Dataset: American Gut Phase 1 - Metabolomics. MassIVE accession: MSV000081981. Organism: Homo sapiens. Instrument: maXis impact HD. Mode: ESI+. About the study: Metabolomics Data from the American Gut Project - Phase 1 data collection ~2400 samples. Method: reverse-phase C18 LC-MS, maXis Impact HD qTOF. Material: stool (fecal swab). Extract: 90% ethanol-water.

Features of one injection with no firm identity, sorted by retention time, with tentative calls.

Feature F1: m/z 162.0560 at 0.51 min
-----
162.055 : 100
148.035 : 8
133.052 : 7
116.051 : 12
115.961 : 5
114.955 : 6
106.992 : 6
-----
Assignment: Composition C9H8NO2+; not identified further. This scan alone may not settle the call.

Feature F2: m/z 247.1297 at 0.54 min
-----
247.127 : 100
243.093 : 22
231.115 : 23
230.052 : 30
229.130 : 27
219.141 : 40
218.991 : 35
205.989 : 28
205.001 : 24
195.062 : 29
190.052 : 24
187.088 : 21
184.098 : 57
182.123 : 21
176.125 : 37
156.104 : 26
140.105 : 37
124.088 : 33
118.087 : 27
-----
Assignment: Composition C10H19N2O5+; not identified further. This scan alone may not settle the call.

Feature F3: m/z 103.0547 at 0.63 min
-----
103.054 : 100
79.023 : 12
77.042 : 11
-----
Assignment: Composition C8H7+; not identified further. This scan alone may not settle the call.

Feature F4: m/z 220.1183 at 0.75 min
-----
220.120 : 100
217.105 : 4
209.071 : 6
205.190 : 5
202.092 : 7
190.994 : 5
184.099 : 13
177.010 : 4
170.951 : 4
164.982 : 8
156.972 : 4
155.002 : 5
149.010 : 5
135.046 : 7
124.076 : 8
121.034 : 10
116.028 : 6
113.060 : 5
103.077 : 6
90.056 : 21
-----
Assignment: By mass alone: 113.060 C6H9O2+, 90.056 C3H8NO2+. Formula: undetermined. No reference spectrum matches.

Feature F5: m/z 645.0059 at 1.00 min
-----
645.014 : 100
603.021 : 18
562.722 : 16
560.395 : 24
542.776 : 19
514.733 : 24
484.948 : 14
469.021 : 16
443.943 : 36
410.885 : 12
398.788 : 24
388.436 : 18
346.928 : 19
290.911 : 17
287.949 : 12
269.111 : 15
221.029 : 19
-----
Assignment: Likely inorganic or metal-containing ion.

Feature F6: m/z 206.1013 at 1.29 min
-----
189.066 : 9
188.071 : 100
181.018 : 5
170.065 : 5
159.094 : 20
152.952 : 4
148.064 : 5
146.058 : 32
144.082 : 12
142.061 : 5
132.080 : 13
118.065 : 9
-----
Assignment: Formula: undetermined. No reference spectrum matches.

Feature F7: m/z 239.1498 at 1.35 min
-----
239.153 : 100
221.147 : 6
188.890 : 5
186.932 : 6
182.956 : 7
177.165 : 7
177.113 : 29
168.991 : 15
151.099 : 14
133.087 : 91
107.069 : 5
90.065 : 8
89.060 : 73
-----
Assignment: By mass alone: 107.069 C4H11O3+, 89.060 C4H9O2+. Formula: undetermined. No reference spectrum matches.

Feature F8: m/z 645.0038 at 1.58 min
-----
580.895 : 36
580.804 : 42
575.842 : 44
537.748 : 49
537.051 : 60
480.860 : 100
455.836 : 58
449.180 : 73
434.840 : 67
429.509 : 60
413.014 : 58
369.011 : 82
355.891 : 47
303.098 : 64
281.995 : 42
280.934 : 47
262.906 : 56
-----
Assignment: Likely inorganic or metal-containing ion.

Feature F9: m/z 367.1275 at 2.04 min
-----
343.167 : 5
335.394 : 4
322.120 : 7
321.123 : 100 C19H17N2O3+ loss of CH2O2
277.093 : 22 C14H15NO5+•
251.081 : 32 C15H11N2O2+
207.052 : 17 C10H9NO4+•
181.043 : 11
181.000 : 4
145.018 : 4
-----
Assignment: Ion formula probably C20H19N2O5+. This scan alone may not settle the call.

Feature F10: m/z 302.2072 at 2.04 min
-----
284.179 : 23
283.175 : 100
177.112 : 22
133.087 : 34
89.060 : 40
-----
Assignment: Reads as magnesium adduct ion (MgC16H31O2Na+).

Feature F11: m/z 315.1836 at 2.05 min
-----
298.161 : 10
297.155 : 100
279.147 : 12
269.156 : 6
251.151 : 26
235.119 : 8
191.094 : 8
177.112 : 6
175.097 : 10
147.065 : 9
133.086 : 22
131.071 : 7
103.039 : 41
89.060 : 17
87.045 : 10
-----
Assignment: Reads as magnesium adduct ion (MgC15H31O3S+).

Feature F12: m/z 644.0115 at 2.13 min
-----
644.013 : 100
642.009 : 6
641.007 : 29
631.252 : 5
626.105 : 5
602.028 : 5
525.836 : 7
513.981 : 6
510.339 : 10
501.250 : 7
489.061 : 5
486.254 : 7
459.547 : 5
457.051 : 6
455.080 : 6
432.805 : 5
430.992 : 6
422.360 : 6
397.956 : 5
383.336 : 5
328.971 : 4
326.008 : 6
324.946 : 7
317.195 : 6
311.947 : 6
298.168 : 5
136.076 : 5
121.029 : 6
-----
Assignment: By mass alone: 136.076 C8H10NO+. Formula: undetermined. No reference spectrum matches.

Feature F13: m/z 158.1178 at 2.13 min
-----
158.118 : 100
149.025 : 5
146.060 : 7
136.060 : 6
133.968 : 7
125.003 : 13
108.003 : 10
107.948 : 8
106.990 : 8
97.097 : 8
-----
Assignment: Composition C8H16NO2+; not identified further. This scan alone may not settle the call.

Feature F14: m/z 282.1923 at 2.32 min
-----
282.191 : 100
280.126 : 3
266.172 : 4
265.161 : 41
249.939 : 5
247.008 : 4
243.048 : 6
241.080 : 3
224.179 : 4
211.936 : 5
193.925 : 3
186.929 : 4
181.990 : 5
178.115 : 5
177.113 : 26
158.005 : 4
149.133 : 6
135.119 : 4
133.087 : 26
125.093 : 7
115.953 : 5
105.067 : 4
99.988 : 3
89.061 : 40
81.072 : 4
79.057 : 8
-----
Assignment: Composition C12H28NO6+; not identified further. This scan alone may not settle the call.

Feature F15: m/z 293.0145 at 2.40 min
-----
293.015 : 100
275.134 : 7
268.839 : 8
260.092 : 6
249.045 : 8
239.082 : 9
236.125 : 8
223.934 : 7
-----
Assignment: Ion formula probably C9H10N4NaO2S2+. This scan alone may not settle the call.

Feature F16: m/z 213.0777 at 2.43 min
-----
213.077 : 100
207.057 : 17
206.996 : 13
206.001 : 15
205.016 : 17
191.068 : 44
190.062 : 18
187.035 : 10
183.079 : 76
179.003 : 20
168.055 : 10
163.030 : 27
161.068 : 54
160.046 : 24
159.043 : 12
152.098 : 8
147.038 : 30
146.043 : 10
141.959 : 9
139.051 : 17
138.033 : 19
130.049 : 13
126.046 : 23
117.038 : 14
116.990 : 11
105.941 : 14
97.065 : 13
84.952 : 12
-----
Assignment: Losses from the precursor: CH3NO to 168.055. By mass alone: 97.065 C6H9O+. Formula: undetermined. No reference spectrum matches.

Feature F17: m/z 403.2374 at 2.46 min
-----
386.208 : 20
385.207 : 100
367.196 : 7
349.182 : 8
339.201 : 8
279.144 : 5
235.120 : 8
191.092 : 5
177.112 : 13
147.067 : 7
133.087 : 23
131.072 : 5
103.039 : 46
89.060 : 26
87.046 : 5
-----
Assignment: Reads as magnesium adduct ion (MgC14H36N4O6Na+).

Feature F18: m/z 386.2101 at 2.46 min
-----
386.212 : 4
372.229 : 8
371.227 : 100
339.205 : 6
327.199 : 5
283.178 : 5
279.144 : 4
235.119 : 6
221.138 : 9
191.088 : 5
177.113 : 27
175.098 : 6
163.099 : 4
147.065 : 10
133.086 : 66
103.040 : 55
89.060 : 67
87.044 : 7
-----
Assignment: Reads as magnesium adduct ion (MgC13H34N2O9+). This scan alone may not settle the call.

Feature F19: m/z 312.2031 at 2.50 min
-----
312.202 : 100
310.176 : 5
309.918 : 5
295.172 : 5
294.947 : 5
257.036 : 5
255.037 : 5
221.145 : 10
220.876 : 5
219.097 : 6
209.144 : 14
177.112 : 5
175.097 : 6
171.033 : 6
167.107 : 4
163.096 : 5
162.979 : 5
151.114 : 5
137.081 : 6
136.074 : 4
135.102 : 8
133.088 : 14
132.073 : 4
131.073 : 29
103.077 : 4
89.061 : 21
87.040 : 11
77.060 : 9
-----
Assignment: Ion formula probably C13H30NO7+. This scan alone may not settle the call.
